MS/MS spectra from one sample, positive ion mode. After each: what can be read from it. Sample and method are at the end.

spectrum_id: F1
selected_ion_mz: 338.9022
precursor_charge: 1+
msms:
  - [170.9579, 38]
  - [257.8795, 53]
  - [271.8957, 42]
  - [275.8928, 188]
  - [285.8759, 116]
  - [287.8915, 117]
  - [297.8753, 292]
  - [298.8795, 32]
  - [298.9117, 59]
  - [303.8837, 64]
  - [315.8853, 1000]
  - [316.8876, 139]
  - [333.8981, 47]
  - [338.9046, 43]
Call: Reads as inorganic or metal-containing ion. Eluted at 13.4 min.

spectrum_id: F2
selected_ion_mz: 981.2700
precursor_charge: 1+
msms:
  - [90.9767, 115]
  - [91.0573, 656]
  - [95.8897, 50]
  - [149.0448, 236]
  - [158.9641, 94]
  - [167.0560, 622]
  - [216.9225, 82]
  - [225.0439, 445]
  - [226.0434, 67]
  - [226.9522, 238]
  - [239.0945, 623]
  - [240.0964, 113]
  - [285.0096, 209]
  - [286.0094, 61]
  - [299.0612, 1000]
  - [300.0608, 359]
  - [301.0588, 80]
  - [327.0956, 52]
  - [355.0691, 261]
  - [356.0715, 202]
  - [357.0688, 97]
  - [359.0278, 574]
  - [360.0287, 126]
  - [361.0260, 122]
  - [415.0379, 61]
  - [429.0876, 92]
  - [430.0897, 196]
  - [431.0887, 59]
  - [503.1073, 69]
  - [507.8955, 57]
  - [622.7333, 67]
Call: Reads as siloxane background ion. Eluted at 12.4 min.

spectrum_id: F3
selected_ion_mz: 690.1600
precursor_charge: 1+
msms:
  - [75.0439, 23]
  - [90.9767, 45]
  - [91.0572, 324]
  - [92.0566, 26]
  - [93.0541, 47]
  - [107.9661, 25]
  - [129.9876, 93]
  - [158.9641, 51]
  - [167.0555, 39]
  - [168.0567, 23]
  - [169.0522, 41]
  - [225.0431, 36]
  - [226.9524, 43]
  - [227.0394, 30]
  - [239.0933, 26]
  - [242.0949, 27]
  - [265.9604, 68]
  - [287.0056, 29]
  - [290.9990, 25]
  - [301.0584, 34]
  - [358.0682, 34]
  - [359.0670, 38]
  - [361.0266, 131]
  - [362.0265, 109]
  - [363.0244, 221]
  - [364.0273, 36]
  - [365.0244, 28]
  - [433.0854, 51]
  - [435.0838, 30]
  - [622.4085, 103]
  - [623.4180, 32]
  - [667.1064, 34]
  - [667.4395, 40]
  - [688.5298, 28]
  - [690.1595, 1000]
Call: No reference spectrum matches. No confident formula. Eluted at 12.9 min.

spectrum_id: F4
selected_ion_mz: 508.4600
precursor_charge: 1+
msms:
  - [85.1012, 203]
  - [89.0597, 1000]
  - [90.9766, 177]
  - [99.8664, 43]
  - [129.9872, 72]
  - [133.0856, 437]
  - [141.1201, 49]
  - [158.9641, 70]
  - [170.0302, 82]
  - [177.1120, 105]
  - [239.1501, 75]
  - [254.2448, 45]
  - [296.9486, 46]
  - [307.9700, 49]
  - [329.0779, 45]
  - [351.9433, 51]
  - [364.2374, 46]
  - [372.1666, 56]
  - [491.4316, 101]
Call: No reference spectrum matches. No confident formula. Losses from the precursor: NH3 to 491.4316. Eluted at 12.7 min.

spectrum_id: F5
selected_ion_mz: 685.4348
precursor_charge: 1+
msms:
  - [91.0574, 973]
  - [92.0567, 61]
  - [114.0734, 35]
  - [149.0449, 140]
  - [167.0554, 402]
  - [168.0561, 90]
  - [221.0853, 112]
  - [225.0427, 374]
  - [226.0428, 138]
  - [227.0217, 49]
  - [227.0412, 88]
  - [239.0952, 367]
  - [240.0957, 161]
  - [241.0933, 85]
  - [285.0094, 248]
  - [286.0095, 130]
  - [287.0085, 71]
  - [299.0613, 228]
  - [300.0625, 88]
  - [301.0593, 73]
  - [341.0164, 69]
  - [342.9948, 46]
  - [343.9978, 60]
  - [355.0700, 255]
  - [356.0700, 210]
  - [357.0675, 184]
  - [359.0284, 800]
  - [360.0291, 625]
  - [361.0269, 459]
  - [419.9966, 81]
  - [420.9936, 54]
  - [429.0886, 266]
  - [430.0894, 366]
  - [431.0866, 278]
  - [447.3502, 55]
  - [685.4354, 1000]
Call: Reads as siloxane background ion. This scan alone may not settle the call. Eluted at 12.7 min.

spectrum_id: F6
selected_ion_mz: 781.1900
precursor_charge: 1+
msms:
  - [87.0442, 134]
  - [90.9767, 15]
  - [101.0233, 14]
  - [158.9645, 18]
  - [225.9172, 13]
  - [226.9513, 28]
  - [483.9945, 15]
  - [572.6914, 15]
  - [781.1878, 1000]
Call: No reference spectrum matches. No confident formula. Eluted at 12.6 min.

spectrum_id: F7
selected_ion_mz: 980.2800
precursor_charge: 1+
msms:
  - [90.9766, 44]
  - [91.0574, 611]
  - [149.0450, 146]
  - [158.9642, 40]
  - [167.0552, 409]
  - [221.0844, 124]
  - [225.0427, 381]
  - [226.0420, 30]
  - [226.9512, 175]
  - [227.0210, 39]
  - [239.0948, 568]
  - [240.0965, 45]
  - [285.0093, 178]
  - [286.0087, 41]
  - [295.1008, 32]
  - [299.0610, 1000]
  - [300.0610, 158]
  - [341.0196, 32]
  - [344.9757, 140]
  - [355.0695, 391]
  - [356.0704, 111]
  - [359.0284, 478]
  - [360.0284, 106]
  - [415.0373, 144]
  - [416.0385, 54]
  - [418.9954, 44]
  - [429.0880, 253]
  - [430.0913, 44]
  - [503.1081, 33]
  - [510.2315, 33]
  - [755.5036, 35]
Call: Reads as siloxane background ion. Eluted at 13.0 min.

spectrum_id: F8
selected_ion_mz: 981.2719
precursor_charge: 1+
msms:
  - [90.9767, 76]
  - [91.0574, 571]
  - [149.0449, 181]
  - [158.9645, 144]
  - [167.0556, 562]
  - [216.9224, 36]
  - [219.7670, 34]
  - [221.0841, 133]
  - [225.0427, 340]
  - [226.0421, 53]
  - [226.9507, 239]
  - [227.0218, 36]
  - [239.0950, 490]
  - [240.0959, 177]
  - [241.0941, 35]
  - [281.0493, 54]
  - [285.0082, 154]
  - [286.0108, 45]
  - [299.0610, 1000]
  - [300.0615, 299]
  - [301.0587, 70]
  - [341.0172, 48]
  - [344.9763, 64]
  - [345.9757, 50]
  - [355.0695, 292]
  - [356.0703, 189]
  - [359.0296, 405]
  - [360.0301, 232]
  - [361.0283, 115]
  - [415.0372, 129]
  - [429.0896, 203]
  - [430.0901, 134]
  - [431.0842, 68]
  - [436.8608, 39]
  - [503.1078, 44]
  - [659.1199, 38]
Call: Reads as siloxane background ion. Eluted at 12.9 min.

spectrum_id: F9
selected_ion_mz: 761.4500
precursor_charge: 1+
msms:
  - [87.0441, 55, "C4H7O2+"]
  - [90.9766, 83]
  - [158.9645, 74]
  - [216.9234, 68]
  - [226.9513, 161]
  - [325.2349, 169, "C17H34NaO4+"]
  - [535.4331, 1000]
  - [536.4356, 396]
  - [551.2497, 100]
  - [552.2523, 39]
  - [761.4481, 84, "precursor"]
Call: A weak lead: SQDG 28:0, C37H70O12S, [M+Na]+. Eluted at 13.0 min.

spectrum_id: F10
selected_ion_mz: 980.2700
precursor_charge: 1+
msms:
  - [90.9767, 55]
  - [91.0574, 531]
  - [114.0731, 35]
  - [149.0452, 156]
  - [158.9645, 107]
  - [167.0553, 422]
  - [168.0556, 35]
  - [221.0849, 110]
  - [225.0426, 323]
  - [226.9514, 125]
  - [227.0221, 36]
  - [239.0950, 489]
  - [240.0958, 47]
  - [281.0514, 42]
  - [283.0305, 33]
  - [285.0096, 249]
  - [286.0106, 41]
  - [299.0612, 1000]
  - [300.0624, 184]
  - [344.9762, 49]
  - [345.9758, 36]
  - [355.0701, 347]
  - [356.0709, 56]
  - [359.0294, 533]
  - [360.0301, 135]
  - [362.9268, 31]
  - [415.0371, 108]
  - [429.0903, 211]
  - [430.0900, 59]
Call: Reads as siloxane background ion. Eluted at 12.8 min.

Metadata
Instrument: Q Exactive
Run details: method: positive mode; run type: blank
Data set: Marine DOM Hawaii K-Bay Survey
